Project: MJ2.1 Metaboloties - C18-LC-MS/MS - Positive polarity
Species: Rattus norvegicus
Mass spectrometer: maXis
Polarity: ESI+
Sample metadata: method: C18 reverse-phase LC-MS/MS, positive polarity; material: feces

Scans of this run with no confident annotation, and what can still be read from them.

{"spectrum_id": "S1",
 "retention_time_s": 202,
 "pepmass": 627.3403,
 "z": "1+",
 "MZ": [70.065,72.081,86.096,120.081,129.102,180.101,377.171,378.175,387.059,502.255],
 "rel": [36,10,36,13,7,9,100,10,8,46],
 "ion": ["C4H8N+","C4H10N+","C5H12N+","C8H10N+","C6H13N2O+","C10H14NO2+","C19H25N2O6+","","C16H11N4O8+","C26H36N3O7+"]}
Likely formula C33H46N4O8 ([M+H]+, ion C33H47N4O8+). A better scan would help confirm this. Confidence 0.76.

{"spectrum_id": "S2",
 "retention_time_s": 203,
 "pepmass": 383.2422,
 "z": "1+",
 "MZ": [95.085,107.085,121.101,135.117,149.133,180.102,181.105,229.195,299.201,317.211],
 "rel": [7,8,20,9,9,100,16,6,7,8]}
Tentative composition C21H35O6+. Another ion of the same compound would help confirm this. Some main peaks are unassigned, so the spectrum may be mixed.

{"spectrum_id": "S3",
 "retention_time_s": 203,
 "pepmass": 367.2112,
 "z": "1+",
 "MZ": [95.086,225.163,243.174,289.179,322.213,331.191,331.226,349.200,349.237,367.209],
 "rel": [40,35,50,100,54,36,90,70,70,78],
 "ion": ["C7H11+","C17H21+","C17H23O+","C18H25O3+ (C2H6O3 lost)","C19H30O4+•","C20H27O4+ (2 H2O lost)","","C20H29O5+ (H2O lost)","","precursor"]}
Likely formula C20H30O6 ([M+H]+, ion C20H31O6+). Confidence 0.72.

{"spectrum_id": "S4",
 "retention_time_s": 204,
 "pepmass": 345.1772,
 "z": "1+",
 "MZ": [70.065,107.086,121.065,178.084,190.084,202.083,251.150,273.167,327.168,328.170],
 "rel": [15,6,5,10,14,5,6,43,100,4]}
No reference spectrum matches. Ranked ion formulas (unconfirmed): C14H25N4O6+ 0.33. Precursor loses H2O to 327.168. Small ions: 107.086 C8H11+, 70.065 C4H8N+.

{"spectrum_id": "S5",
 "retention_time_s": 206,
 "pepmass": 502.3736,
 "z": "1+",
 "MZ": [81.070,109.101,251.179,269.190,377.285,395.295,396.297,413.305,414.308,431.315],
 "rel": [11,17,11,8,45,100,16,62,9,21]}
Likely formula C27H48O7 ([M+NH4]+, ion C27H52NO7+).

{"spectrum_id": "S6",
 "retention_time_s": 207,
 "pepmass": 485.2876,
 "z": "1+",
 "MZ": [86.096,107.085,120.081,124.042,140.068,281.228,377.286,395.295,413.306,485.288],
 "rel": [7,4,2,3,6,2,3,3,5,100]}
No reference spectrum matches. No formula scored well. Small ions: 120.081 C8H10N+, 107.085 C8H11+, 86.096 C5H12N+.

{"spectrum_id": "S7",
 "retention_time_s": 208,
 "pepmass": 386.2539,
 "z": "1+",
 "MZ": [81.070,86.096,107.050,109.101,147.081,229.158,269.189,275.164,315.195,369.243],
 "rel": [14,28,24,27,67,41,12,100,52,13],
 "ion": ["C6H9+","","C7H7O+","C8H13+","C10H11O+","","C19H25O+","C17H23O3+","C20H27O3+ (H9NO3 lost)",""]}
Tentative composition C20H36NO6+. Another ion of the same compound would help confirm this. Confidence 0.88.

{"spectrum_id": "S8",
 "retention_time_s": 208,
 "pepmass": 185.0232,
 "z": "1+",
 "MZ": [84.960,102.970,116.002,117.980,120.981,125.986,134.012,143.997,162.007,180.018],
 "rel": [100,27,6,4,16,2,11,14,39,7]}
Reads as calcium adduct ion (CaC5H9N2O3+). Confidence 0.93.

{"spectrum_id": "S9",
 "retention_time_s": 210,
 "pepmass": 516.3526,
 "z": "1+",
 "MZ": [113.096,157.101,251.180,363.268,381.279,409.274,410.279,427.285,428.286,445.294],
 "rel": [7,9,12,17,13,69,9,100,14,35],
 "ion": ["C7H13O+","C12H13+","C19H23+","","C26H37O2+","","","C27H39O4+ (H11NO4 lost)","","C27H41O5+ (H9NO3 lost)"]}
Likely formula C27H46O8 ([M+NH4]+, ion C27H50NO8+). Likely class: Steroids and steroid derivatives. Confidence 0.88.

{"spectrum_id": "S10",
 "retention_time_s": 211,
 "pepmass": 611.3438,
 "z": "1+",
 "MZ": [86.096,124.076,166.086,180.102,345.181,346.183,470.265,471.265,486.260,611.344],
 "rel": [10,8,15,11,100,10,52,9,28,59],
 "ion": ["C5H12N+","C7H10NO+","C9H12NO2+","C10H14NO2+","C19H25N2O4+","","C26H36N3O5+","","C26H36N3O6+","precursor"]}
Likely formula C33H46N4O7 ([M+H]+, ion C33H47N4O7+). Likely class: Tetrapyrroles and derivatives. Confidence 0.86.
Possible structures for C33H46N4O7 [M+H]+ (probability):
- CCC1C(C=C2NC(Cc3[nH]c(CC4NC(=O)C(C(C)O)=C4C)c(C)c3CCC(=O)O)=C(CCC(=O)O)C2C)NC(=O)C1C: 0.09
- CCC1C(CC2=NC(Cc3[nH]c(CC4NC(=O)C(CCO)=C4C)c(C)c3CCC(=O)O)C(CCC(=O)O)=C2C)NC(=O)C1C (in silico): 0.07
- CCC1=C(C)C(Cc2[nH]c(Cc3[nH]c(CC4NC(=O)C(C)C4CCO)c(C)c3CCC(=O)O)c(CCC(=O)O)c2C)NC1=O (in silico): 0.04
- other: 0.80

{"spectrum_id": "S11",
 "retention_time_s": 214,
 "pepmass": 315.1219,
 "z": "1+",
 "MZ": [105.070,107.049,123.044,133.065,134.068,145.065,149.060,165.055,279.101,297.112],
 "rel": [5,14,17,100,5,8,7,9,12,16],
 "ion": ["C8H9+","C7H7O+","C7H7O2+","C9H9O+","","C10H9O+","C9H9O2+","C9H9O3+","C18H15O3+ (2 H2O lost)","C18H17O4+ (H2O lost)"]}
Tentatively 6-Hydroxyenterolactone, O=C1OCC(Cc2cccc(O)c2)C1Cc1cc(O)ccc1O or a related isomer (C18H18O5, [M+H]+). Likely class: Furanoid lignans. Confidence 0.52.
Possible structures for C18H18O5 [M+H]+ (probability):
- 5-Hydroxyenterolactone, O=C1OCC(Cc2cccc(O)c2)C1Cc1cc(O)cc(O)c1: 0.26
- 4'-Hydroxyenterolactone, O=C1OCC(Cc2ccc(O)c(O)c2)C1Cc1cccc(O)c1: 0.10
- 4-Hydroxyenterolactone, O=C1OCC(Cc2cccc(O)c2)C1Cc1ccc(O)c(O)c1: 0.08
- 6'-Hydroxyenterolactone, O=C1OCC(Cc2cc(O)ccc2O)C1Cc1cccc(O)c1: 0.04
- 6-Hydroxyenterolactone, O=C1OCC(Cc2cccc(O)c2)C1Cc1cc(O)ccc1O: 0.04
- other: 0.48

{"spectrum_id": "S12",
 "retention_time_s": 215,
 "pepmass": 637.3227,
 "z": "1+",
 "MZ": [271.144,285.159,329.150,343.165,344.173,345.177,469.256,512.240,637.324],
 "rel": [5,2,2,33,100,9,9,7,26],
 "ion": ["C16H19N2O2+","","","C19H23N2O4+","C19H24N2O4+•","","","C27H34N3O7+","precursor"]}
Tentative composition C34H45N4O8+. Another ion of the same compound would help confirm this. Confidence 0.65.

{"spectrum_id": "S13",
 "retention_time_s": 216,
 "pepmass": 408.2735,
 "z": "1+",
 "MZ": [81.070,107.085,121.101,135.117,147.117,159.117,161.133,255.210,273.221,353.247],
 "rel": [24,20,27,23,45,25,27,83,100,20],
 "ion": ["C6H9+","C8H11+","C9H13+","C10H15+","C11H15+","C12H15+","C12H17+","C19H27+","C19H29O+",""]}
Likely formula C23H34O5 ([M+NH4]+, ion C23H38NO5+). Confidence 0.77.

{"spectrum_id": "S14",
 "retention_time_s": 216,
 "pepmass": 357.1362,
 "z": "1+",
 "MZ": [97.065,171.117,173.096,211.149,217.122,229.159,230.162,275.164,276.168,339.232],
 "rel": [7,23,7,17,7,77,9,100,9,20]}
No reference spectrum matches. Ranked ion formulas (unconfirmed): C17H25O6S+ 0.60. The first would be C17H24O6S as [M+H]+. Assuming C17H25O6S+: peaks explained: 275.164 C17H23O3+, 229.159 C16H21O+, 217.122 C14H17O2+, 211.149 C16H19+, 173.096 C12H13O+, 171.117 C13H15+, 97.065 C6H9O+.

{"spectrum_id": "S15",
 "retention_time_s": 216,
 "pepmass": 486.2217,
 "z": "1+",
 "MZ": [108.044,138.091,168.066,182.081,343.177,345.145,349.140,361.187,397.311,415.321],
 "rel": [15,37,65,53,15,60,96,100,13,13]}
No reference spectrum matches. No formula scored well.

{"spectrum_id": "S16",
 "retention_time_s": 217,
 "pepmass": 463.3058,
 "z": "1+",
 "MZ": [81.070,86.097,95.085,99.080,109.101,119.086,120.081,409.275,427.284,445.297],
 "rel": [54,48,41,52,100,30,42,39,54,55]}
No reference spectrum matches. Ranked ion formulas (unconfirmed): C28H39N4O2+ 0.62. The first would be C28H38N4O2 as [M+H]+. Assuming C28H39N4O2+: peaks explained: 445.297 C28H37N4O+, 427.284 C28H35N4+, 120.081 C8H10N+, 119.086 C9H11+, 109.101 C8H13+, 99.080 C6H11O+, 95.085 C7H11+, 86.097 C5H12N+, 81.070 C6H9+. Precursor loses H2O to 445.297, 2 H2O to 427.284.

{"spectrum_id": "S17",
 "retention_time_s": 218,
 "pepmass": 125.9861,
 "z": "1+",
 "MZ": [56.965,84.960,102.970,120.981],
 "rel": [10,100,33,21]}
Reads as calcium adduct ion (CaC3H4NO2+). Confidence 0.65.

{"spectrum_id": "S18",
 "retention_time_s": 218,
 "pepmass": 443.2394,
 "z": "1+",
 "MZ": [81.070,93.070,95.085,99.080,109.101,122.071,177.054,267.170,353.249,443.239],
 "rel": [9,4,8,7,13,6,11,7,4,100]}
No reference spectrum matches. No formula scored well. Small ions: 122.071 C6H8N3+, 109.101 C8H13+, 95.085 C7H11+, 93.070 C7H9+, 81.070 C6H9+.

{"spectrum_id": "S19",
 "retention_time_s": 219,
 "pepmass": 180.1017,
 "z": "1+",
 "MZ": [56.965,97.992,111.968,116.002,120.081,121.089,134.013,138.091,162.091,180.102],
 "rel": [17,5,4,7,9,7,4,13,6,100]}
Ion formula C10H14NO2+; adduct and structure open. A better scan would help confirm this.

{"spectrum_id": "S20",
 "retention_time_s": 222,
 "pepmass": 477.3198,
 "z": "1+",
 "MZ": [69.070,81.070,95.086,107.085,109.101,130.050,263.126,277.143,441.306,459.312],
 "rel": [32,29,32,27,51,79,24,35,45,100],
 "ion": ["C5H9+","C6H9+","C7H11+","C8H11+","C8H13+","","","C16H21O4+","","C28H43O5+ (H2O lost)"]}
Tentative composition C28H45O6+. A better scan would help confirm this. Confidence 0.76.
Possible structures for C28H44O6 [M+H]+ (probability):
- CC(C)C(C)C1OC1C(C)(O)C1CCC2(O)C3=CC(=O)C4CC(O)C(O)CC4(C)C3CCC12C: 0.13
- other: 0.87

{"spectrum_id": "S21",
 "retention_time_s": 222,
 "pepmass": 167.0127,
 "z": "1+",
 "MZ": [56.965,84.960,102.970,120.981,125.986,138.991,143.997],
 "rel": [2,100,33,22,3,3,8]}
Reads as inorganic or metal-containing ion. Confidence 0.80.

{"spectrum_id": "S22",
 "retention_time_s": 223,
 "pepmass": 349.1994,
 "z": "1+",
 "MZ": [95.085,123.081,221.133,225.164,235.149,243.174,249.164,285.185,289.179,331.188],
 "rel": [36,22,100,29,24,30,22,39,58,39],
 "ion": ["C7H11+","C8H11O+","C17H17+","C17H21+","C18H19+","C17H23O+","C19H21+","C19H25O2+ (CH2O2 + H2O lost)","C18H25O3+ (C2H4O2 lost)",""]}
Likely formula C20H28O5 ([M+H]+, ion C20H29O5+). A better scan would help confirm this. Confidence 0.90.

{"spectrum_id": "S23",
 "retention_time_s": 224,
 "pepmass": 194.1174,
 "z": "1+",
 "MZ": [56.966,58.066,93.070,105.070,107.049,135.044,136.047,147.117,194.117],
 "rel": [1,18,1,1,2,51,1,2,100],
 "ion": ["","C3H8N+","","","","C8H7O2+ (C3H9N lost)","","","precursor"]}
Tentatively (4-carboxyphenyl)methyl-trimethylazanium, C[N+](C)(C)Cc1ccc(C(=O)O)cc1 (C11H16NO2, [M]+). Confidence 0.57.
Possible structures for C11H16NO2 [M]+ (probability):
- (4-carboxyphenyl)methyl-trimethylazanium, C[N+](C)(C)Cc1ccc(C(=O)O)cc1: 0.57
- (3-carboxyphenyl)methyl-trimethylazanium, C[N+](C)(C)Cc1cccc(C(=O)O)c1: 0.06
- other: 0.37

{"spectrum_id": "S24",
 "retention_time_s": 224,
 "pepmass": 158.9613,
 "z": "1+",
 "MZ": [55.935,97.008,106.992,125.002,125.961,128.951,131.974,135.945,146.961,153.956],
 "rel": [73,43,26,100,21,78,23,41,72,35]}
Reads as inorganic or metal-containing ion. Confidence 0.80.

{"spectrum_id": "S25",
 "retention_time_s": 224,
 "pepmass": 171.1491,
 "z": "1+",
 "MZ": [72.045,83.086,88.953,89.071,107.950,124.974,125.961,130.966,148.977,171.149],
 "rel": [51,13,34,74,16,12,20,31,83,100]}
Ion formula C9H19N2O+; adduct and structure open.

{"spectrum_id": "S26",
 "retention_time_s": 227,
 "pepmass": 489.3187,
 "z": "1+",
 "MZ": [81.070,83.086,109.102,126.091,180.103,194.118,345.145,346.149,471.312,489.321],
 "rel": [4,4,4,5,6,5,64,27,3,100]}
Tentative composition C27H46NaO6+. A better scan would help confirm this.

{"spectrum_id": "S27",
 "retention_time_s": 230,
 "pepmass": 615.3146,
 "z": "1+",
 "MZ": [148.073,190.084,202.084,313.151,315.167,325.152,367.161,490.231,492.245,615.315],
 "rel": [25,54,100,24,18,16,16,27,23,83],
 "ion": ["C7H11NNaO+","C9H13NNaO2+","C10H13NNaO2+","","","","","","C26H35N3NaO5+","precursor"]}
Tentatively Urobilinogen, CCC1=C(C)C(Cc2[nH]c(Cc3[nH]c(CC4NC(=O)C(C)=C4CC)c(C)c3CCC(=O)O)c(CCC(=O)O)c2C)NC1=O (C33H44N4O6, [M+Na]+). Likely class: Tetrapyrroles and derivatives. Confidence 0.62.
Possible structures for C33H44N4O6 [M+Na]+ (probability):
- Urobilinogen, CCC1=C(C)C(Cc2[nH]c(Cc3[nH]c(CC4NC(=O)C(C)=C4CC)c(C)c3CCC(=O)O)c(CCC(=O)O)c2C)NC1=O: 0.62
- CCC1=C(C)C(Cc2[nH]c(Cc3[nH]c(CC4NC(=O)C(CC)=C4C)c(C)c3CCC(=O)O)c(CCC(=O)O)c2C)NC1=O: 0.04
- other: 0.34

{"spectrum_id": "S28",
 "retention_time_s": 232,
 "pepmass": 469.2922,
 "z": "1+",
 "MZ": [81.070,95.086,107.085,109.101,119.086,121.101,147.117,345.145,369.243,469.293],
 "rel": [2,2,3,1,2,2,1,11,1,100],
 "ion": ["C6H9+","C7H11+","C8H11+","C8H13+","C9H11+","C9H13+","C11H15+","","C24H33O3+","precursor"]}
Ion formula C27H42NaO5+; adduct and structure open. Another ion of the same compound would help confirm this. Confidence 0.94.

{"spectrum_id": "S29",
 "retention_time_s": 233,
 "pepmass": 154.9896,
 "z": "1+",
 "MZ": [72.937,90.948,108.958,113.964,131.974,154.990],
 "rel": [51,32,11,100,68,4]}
Reads as inorganic or metal-containing ion. Confidence 0.80.

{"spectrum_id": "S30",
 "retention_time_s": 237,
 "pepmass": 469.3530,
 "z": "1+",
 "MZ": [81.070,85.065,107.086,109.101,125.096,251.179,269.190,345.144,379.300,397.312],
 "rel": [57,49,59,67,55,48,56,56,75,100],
 "ion": ["C6H9+","C5H9O+","C8H11+","C8H13+","C8H13O+","C19H23+","","","C27H39O+ (H10O5 lost)","C27H41O2+ (H8O4 lost)"]}
Tentative composition C27H49O6+. Another ion of the same compound would help confirm this. Confidence 0.63.
